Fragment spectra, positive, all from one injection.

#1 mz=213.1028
++++ above 60% of base peak	213.1027 [C13H13N2O+ (precursor)]
+++ 25-60%	169.0760 [C11H9N2+ (loss of C2H4O)], 170.0834 [C11H10N2+•], 198.0788 [C12H10N2O+•]
++ 5-25%	99.0644, 116.0963, 117.0596, 128.0473, 135.0811 [C9H11O+ (loss of C4H2N2)], 140.0497 [C10H6N+ (loss of C3H7NO)], 143.0599 [C9H7N2+ (loss of C4H6O)], 144.0682 [C9H8N2+•], 144.0808 [C10H10N+ (loss of C3H3NO)], 155.0606 [C10H7N2+ (loss of C3H6O)], 155.0912, 159.9401, 171.0838, 196.0498
Tentatively Harmine, COc1ccc2c(c1)[nH]c1c(C)nccc12 (C13H12N2O, [M+H]+). Estimated probability 0.58. Retention 713 s.
Ranked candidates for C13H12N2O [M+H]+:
- Harmine, COc1ccc2c(c1)[nH]c1c(C)nccc12 0.58
- 6-Methoxyharman, COc1ccc2[nH]c3c(C)nccc3c2c1 0.14
- other 0.28

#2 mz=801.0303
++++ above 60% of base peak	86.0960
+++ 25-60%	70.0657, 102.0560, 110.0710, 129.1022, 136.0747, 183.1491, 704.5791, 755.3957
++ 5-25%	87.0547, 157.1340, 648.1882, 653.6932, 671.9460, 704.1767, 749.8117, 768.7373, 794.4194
Small ions: 157.1340 C8H17N2O+, 129.1022 C6H13N2O+, 110.0710 C5H8N3+, 87.0547 C3H7N2O+, 86.0960 C5H12N+, 70.0657 C4H8N+. Commonly read as 110.0710 (histidine immonium), 86.0960 (leucine or isoleucine immonium), 70.0657 (proline immonium), though other structures fit. No formula scored well. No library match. Retention 713 s.

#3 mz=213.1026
++++ above 60% of base peak	213.1030 [C13H13N2O+ (precursor)]
+++ 25-60%	169.0772 [C11H9N2+ (loss of C2H4O)], 198.0794 [C12H10N2O+•]
++ 5-25%	70.0644 [C4H8N+], 109.0778, 130.0481, 140.0488 [C10H6N+ (loss of C3H7NO)], 140.9959, 143.0604 [C9H7N2+ (loss of C4H6O)], 154.0432, 170.0853, 195.1779
+ below 5%	116.0574, 144.0668
[M+H]+ of C13H12N2O, probably Harmine, COc1ccc2c(c1)[nH]c1c(C)nccc12. This scan alone may not settle the call. Estimated probability 0.82. Retention 713 s.
Ranked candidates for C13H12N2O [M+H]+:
- Harmine, COc1ccc2c(c1)[nH]c1c(C)nccc12 0.82
- other 0.18

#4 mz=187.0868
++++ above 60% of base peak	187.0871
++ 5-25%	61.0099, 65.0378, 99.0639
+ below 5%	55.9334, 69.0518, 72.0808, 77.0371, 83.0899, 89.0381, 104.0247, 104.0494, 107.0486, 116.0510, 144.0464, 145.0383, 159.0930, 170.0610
Best ion formula, uncertain: C11H11N2O+. This scan alone may not settle the call. Retention 715 s.

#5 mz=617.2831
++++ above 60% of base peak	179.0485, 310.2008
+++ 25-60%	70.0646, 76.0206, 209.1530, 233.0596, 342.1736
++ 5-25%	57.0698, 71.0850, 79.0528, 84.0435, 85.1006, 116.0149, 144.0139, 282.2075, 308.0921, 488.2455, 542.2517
Losses from the precursor: C2H5NO2 to 542.2517. Small ions: 71.0850 C5H11+, 70.0646 C4H8N+, 57.0698 C4H9+. Commonly read as 70.0646 (proline immonium), though other structures fit. No formula scored well. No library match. Retention 715 s.

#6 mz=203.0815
++++ above 60% of base peak	185.0710 [C11H9N2O+ (loss of H2O)]
+++ 25-60%	203.0822 [C11H11N2O2+ (precursor)]
++ 5-25%	51.0217, 77.0378 [C6H5+], 88.0312, 91.0418, 94.0405, 116.0493 [C8H6N+ (loss of C3H5NO2)], 120.0457, 122.0626, 129.0569, 130.0271, 130.0663 [C9H8N+ (loss of C2H3NO2)], 131.0694, 133.0739, 143.9782, 155.0629, 186.9207
Tentatively Vasicinone, O=c1c2ccccc2nc2n1CCC2O (C11H10N2O2, [M+H]+). Estimated probability 0.58. Retention 716 s.
Ranked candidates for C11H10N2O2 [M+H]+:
- Vasicinone, O=c1c2ccccc2nc2n1CCC2O 0.58
- other 0.42

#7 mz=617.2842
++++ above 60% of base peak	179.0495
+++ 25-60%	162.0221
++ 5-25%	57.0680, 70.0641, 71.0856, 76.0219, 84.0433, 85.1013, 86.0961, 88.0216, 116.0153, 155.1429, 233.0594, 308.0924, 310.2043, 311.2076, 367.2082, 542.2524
Losses from the precursor: C2H5NO2 to 542.2524. Small ions: 86.0961 C5H12N+, 85.1013 C6H13+, 71.0856 C5H11+. No formula scored well. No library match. Retention 716 s.

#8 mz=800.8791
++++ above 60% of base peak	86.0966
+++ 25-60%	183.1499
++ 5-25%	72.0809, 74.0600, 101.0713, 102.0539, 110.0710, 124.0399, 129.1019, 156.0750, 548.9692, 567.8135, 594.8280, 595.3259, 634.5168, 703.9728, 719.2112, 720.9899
Small ions: 124.0399 C6H6NO2+, 110.0710 C5H8N3+, 101.0713 C4H9N2O+, 86.0966 C5H12N+, 74.0600 C3H8NO+, 72.0809 C4H10N+. Commonly read as 110.0710 (histidine immonium), 86.0966 (leucine or isoleucine immonium), though other structures fit. No formula scored well. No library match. Retention 716 s.

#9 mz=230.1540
++++ above 60% of base peak	230.1547 [C15H20NO+ (precursor)]
+++ 25-60%	159.0680 [C10H9NO+•]
++ 5-25%	68.0128 [C3H2NO+], 130.0649 [C9H8N+], 158.0608 [C10H8NO+ (loss of C5H12)], 172.0755 [C11H10NO+ (loss of C4H10)]
+ below 5%	86.0957 [C5H12N+], 116.0490 [C8H6N+], 118.0434, 120.0437 [C7H6NO+], 131.0706, 160.0716, 168.0777, 184.0751, 185.0793, 186.0856, 187.0955, 211.0884
C15H20NO+; most likely C15H19NO as [M+H]+. No structure assigned. This scan alone may not settle the call. Estimated probability 0.88. Retention 716 s.
Ranked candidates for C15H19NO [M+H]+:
- 2-hexyl-1H-quinolin-4-one, CCCCCCc1cc(=O)c2ccccc2[nH]1 (in silico) 0.10
- 2-(2,3-dimethylbutyl)quinoline-4-one, CC(C)C(C)Cc1cc(=O)c2ccccc2[nH]1 0.04
- other 0.86

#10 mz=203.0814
++++ above 60% of base peak	185.0712 [C11H9N2O+ (loss of H2O)]
+++ 25-60%	203.0819 [C11H11N2O2+ (precursor)]
++ 5-25%	77.0467, 78.0414, 82.0275, 102.0348 [C7H4N+], 116.0519, 130.0307, 130.0657 [C9H8N+ (loss of C2H3NO2)], 147.0602, 157.0768 [C10H9N2+ (loss of CH2O2)], 168.0495
+ below 5%	89.0387, 103.0581, 128.0311, 129.0446 [C8H5N2+ (loss of C3H6O2)], 160.9942, 186.0794
[M+H]+ of C11H10N2O2, probably Vasicinone, O=c1c2ccccc2nc2n1CCC2O. This scan alone may not settle the call. Estimated probability 0.82. Retention 716 s.
Ranked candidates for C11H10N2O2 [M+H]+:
- Vasicinone, O=c1c2ccccc2nc2n1CCC2O 0.82
- other 0.18

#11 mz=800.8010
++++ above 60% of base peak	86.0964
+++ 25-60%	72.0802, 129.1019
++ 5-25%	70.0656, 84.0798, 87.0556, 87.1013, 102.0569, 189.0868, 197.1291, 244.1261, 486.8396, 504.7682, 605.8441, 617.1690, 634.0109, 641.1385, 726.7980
Small ions: 87.0556 C3H7N2O+, 86.0964 C5H12N+, 72.0802 C4H10N+, 70.0656 C4H8N+. Commonly read as 86.0964 (leucine or isoleucine immonium), 70.0656 (proline immonium), though other structures fit. No formula scored well. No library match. Retention 716 s.

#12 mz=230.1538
++++ above 60% of base peak	230.1540 [C15H20NO+ (precursor)]
++ 5-25%	130.0660 [C9H8N+], 159.0680 [C10H9NO+•], 172.0751 [C11H10NO+ (loss of C4H10)]
+ below 5%	55.0535 [C4H7+], 68.0131 [C3H2NO+], 93.0579, 105.0715, 110.0638, 120.0446 [C7H6NO+], 129.0585, 131.0689, 144.0444 [C9H6NO+ (loss of C6H14)], 158.0595 [C10H8NO+ (loss of C5H12)], 160.0739, 173.0848, 185.0757, 186.0894
C15H20NO+; most likely C15H19NO as [M+H]+. No structure assigned. This scan alone may not settle the call. Estimated probability 0.91. Retention 717 s.
Ranked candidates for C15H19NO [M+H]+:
- 2-hexyl-1H-quinolin-4-one, CCCCCCc1cc(=O)c2ccccc2[nH]1 (in silico) 0.10
- 2-(2,3-dimethylbutyl)quinoline-4-one, CC(C)C(C)Cc1cc(=O)c2ccccc2[nH]1 0.04
- other 0.86

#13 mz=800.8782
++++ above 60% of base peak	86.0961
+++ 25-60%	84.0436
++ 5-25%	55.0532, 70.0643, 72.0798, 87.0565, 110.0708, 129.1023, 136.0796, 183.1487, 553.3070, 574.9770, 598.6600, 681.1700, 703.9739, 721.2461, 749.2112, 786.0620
Small ions: 129.1023 C6H13N2O+, 110.0708 C5H8N3+, 86.0961 C5H12N+. Commonly read as 86.0961 (leucine or isoleucine immonium), though other structures fit. No formula scored well. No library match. Retention 717 s.

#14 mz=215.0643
++++ above 60% of base peak	130.0653 [C9H8N+ (loss of C3H3NS)]
+++ 25-60%	174.0371 [C10H8NS+ (loss of C2H3N)], 215.0639 [C12H11N2S+ (precursor)]
++ 5-25%	58.9942 [C2H3S+], 77.0368, 95.0849, 97.0024, 102.0461, 105.0455 [C6H5N2+], 114.0468, 141.0006, 141.0597, 160.0204, 161.0180 [C8H5N2S+ (loss of C4H6)], 168.9182, 170.0731, 186.1286, 199.0841
Best ion formula, uncertain: C12H11N2S+. This scan alone may not settle the call. Estimated probability 0.90. Retention 718 s.

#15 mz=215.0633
++++ above 60% of base peak	215.0634 [C12H11N2S+ (precursor)]
+++ 25-60%	130.0652 [C9H8N+ (loss of C3H3NS)]
++ 5-25%	52.0250, 58.9938, 71.0484, 77.0384 [C6H5+], 140.0512, 147.0253, 174.0385
+ below 5%	79.0531, 103.0551 [C8H7+], 107.0869, 109.0108 [C6H5S+], 111.0823, 113.0389 [C9H5+], 113.0586, 163.0190, 200.0826
Best ion formula, uncertain: C12H11N2S+. Estimated probability 0.61. Retention 719 s.
Ranked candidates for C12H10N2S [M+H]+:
- 1-Methyl-3-(2-thiazolyl)-1H-indole, Cn1cc(-c2nccs2)c2ccccc21 0.21
- other 0.79

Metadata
Sample origin: Pseudomonas aeruginosa
MS platform: timsTOF Pro
Strain: isolate ZG302383
Time: grown to OD600 about 2
Extract: methanol
Material: bacterial cell pellet
Method: reversed-phase C18 LC-MS, ESI positive, timsTOF Pro
Medium: LB medium
Data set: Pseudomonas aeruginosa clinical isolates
Keywords: Pseudomonas aeruginosa
